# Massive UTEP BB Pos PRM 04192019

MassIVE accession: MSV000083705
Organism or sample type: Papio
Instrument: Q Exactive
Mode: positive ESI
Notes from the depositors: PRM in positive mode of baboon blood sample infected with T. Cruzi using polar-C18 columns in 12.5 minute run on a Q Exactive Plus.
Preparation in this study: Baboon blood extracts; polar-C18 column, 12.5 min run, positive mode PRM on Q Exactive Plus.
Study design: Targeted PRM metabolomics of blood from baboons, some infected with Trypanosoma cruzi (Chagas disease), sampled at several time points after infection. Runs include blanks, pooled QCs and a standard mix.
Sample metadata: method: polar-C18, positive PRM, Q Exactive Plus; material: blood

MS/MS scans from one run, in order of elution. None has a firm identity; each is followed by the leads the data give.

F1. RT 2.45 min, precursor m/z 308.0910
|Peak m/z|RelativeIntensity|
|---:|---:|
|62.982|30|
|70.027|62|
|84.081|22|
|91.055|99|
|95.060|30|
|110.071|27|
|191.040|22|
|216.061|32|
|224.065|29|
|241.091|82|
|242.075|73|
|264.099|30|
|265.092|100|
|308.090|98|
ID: Fragments with one fitting formula: 95.060 C5H7N2+, 91.055 C7H7+, 84.081 C5H10N+. Commonly read as 91.055 (benzyl or tropylium), 84.081 (lysine or pipecolate immonium), though other structures fit.

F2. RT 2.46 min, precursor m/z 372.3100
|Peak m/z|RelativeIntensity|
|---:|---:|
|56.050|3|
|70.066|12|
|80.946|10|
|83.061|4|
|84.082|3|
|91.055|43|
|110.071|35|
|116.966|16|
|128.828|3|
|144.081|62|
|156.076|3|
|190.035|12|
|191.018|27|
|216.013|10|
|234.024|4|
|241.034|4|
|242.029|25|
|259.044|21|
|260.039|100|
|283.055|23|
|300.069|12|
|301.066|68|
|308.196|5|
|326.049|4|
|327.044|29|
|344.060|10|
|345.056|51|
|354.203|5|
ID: Fragments with one fitting formula: 91.055 C7H7+, 70.066 C4H8N+. Commonly read as 91.055 (benzyl or tropylium), though other structures fit.

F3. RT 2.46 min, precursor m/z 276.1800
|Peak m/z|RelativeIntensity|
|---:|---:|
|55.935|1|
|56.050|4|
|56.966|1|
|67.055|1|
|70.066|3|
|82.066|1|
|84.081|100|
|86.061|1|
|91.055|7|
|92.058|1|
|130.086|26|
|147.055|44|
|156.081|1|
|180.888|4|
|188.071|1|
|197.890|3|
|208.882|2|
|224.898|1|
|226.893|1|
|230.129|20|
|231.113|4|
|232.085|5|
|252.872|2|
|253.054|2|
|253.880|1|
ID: Reads as inorganic or metal-containing ion. This scan alone may not settle the call. Estimated probability 0.78.

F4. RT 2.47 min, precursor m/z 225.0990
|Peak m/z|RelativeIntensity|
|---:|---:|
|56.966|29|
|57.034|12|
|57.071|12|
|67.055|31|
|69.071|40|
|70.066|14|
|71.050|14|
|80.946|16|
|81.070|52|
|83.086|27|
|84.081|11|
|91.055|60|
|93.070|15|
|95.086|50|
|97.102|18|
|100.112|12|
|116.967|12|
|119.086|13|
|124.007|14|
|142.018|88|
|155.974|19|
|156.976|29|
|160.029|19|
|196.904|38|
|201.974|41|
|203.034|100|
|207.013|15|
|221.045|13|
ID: Neutral losses: C2H8NO4P to 84.081. Fragments with one fitting formula: 119.086 C9H11+, 100.112 C6H14N+, 95.086 C7H11+, 93.070 C7H9+, 91.055 C7H7+, 84.081 C5H10N+, 83.086 C6H11+, 81.070 C6H9+, 70.066 C4H8N+, 69.071 C5H9+, 67.055 C5H7+, 57.071 C4H9+, 57.034 C3H5O+. Commonly read as 91.055 (benzyl or tropylium), though other structures fit.

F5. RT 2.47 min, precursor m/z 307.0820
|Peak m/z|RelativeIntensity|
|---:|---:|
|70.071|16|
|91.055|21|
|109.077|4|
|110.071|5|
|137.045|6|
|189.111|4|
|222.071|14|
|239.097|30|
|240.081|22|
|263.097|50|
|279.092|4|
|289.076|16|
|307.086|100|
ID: Fragments with one fitting formula: 109.077 C6H9N2+, 91.055 C7H7+. Commonly read as 91.055 (benzyl or tropylium), though other structures fit.

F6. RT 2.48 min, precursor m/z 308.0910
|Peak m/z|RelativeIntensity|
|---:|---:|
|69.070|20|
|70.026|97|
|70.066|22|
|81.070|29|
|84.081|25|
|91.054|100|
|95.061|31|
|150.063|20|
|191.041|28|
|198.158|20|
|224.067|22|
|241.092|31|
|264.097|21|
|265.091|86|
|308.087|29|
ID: Fragments with one fitting formula: 95.061 C5H7N2+, 91.054 C7H7+, 84.081 C5H10N+, 81.070 C6H9+, 70.066 C4H8N+, 69.070 C5H9+. Commonly read as 91.054 (benzyl or tropylium), 84.081 (lysine or pipecolate immonium), 70.066 (proline immonium), though other structures fit.

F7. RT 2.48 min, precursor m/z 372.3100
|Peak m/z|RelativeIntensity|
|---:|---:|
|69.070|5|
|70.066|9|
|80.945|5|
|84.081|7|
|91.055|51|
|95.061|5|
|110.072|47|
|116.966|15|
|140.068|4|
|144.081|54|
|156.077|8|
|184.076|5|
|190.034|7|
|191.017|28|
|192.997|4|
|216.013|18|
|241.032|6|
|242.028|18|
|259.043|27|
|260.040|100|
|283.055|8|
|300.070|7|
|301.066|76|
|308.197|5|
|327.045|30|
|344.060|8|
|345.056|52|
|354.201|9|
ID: Fragments with one fitting formula: 91.055 C7H7+, 84.081 C5H10N+, 70.066 C4H8N+. Commonly read as 91.055 (benzyl or tropylium), though other structures fit.

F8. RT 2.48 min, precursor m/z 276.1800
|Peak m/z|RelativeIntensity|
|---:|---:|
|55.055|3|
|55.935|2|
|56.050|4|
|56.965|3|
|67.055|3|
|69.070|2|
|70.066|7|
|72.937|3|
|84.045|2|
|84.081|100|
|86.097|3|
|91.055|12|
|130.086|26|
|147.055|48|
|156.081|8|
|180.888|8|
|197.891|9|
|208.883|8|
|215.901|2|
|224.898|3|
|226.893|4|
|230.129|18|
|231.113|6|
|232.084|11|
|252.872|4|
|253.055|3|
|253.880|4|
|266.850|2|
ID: Reads as inorganic or metal-containing ion. This scan alone may not settle the call. Estimated probability 0.78.

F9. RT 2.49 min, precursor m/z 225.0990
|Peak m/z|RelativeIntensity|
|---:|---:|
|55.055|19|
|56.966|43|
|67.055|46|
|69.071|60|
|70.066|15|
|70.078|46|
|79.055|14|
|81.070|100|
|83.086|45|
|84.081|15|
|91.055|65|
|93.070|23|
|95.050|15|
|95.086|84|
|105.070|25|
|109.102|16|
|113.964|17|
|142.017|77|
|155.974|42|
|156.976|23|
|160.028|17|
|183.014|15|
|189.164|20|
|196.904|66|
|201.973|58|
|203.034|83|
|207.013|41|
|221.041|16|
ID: Neutral losses: C2H8NO4P to 84.081. Fragments with one fitting formula: 109.102 C8H13+, 105.070 C8H9+, 95.086 C7H11+, 93.070 C7H9+, 91.055 C7H7+, 84.081 C5H10N+, 83.086 C6H11+, 81.070 C6H9+, 79.055 C6H7+, 70.066 C4H8N+, 69.071 C5H9+, 67.055 C5H7+, 55.055 C4H7+. Commonly read as 91.055 (benzyl or tropylium), though other structures fit.

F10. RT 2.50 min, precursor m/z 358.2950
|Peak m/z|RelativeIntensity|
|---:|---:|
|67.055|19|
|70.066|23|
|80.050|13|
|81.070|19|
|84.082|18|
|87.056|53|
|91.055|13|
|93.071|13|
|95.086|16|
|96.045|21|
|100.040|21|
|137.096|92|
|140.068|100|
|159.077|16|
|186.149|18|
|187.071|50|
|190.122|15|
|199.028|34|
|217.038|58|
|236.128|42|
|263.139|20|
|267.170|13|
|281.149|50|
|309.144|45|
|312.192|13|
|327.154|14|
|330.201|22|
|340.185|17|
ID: Tentative composition C20H40NO4+. Some main peaks are unassigned, so the spectrum may be mixed.

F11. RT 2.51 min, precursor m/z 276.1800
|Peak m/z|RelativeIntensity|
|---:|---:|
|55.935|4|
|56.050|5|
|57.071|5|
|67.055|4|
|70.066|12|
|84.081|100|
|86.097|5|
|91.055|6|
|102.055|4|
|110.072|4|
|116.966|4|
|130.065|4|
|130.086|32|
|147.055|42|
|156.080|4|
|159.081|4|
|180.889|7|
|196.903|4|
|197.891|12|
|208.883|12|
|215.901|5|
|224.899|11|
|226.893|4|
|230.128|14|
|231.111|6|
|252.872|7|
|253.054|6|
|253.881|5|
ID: Reads as inorganic or metal-containing ion. This scan alone may not settle the call. Estimated probability 0.78.

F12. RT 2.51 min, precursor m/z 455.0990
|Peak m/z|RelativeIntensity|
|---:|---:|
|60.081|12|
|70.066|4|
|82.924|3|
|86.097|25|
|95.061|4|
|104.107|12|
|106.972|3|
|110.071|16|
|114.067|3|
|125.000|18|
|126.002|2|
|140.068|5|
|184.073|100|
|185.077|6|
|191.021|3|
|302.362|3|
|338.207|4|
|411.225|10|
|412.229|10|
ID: Fragments with one fitting formula: 104.107 C5H14NO+, 86.097 C5H12N+, 60.081 C3H10N+.

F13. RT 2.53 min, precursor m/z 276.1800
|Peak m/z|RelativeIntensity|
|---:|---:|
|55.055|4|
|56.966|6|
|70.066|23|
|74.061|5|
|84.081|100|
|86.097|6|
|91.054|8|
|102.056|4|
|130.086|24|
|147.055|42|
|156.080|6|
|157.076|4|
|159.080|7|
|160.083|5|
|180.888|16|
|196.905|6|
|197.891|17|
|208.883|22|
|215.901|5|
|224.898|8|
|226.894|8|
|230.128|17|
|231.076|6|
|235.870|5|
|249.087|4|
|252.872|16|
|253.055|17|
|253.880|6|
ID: Likely formula C13H25NO5 ([M+H]+, ion C13H26NO5+). This scan alone may not settle the call. Estimated probability 0.70.
Peak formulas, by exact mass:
  55.055 = C4H7+
  70.066 = C4H8N+
  74.061 = C3H8NO+
  84.081 = C5H10N+
  86.097 = C5H12N+
  91.054 = C7H7+
  102.056 = C4H8NO2+
  130.086 = C6H12NO2+
  159.080 = C11H11O+

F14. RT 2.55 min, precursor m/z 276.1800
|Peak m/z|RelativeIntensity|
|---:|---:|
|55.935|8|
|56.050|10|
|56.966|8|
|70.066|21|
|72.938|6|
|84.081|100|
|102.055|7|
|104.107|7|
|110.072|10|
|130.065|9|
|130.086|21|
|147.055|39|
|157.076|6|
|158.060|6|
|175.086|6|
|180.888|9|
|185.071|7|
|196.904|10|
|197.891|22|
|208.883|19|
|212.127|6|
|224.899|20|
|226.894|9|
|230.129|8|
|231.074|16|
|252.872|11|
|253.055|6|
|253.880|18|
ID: Tentative composition C13H26NO5+. This scan alone may not settle the call.

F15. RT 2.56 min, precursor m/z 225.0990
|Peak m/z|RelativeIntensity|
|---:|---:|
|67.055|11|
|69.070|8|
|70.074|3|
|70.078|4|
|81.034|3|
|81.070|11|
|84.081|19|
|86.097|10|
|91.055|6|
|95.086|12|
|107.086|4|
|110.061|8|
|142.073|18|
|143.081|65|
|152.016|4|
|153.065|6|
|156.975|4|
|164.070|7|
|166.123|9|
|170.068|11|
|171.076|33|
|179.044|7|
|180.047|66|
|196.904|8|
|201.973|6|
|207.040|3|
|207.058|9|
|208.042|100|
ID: Neutral losses: C2H8NO4P to 84.081. Fragments with one fitting formula: 95.086 C7H11+, 91.055 C7H7+, 86.097 C5H12N+, 84.081 C5H10N+, 81.070 C6H9+, 69.070 C5H9+, 67.055 C5H7+. Commonly read as 84.081 (lysine or pipecolate immonium), though other structures fit.

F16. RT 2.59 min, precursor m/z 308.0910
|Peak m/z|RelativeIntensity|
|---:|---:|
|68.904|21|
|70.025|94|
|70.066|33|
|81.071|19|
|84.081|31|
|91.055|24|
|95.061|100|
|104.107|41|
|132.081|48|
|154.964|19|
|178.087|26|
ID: Fragments with one fitting formula: 132.081 C9H10N+, 104.107 C5H14NO+, 95.061 C5H7N2+, 91.055 C7H7+, 84.081 C5H10N+, 81.071 C6H9+, 70.066 C4H8N+. Commonly read as 104.107 (choline), 91.055 (benzyl or tropylium), 84.081 (lysine or pipecolate immonium), though other structures fit.

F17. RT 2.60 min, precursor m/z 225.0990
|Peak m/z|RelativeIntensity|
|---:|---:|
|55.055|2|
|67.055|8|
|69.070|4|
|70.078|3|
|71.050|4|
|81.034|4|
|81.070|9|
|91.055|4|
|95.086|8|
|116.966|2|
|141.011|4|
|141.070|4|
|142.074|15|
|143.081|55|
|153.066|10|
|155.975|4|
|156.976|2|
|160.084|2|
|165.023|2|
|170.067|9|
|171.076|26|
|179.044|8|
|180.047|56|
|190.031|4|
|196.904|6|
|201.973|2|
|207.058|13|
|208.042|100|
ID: Fragments with one fitting formula: 95.086 C7H11+, 81.070 C6H9+, 67.055 C5H7+.

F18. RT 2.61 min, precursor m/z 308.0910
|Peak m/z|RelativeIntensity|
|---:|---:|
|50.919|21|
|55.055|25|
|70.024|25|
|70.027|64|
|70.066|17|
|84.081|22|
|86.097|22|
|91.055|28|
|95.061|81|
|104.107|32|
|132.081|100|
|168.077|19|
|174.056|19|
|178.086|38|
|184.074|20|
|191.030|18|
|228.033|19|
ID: Tentative formulas, best first: C13H15ClN5O2+, score 0.54. Top candidate: [M+H]+ of C13H14ClN5O2. Assuming C13H15ClN5O2+: fragment formulas: 228.033 C12H7ClN3+, 168.077 C7H10N3O2+, 132.081 C9H10N+, 95.061 C5H7N2+, 91.055 C7H7+, 86.097 C5H12N+, 84.081 C5H10N+, 70.066 C4H8N+, 55.055 C4H7+.

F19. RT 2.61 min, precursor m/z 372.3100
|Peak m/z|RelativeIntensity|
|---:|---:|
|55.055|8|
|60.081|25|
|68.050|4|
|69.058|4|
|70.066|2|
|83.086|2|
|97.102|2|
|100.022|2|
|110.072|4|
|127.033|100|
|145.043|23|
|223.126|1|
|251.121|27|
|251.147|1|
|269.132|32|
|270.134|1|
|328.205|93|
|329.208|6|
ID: Composition C21H42NO4+; not identified further. This scan alone may not settle the call. Some main peaks are unassigned, so the spectrum may be mixed.
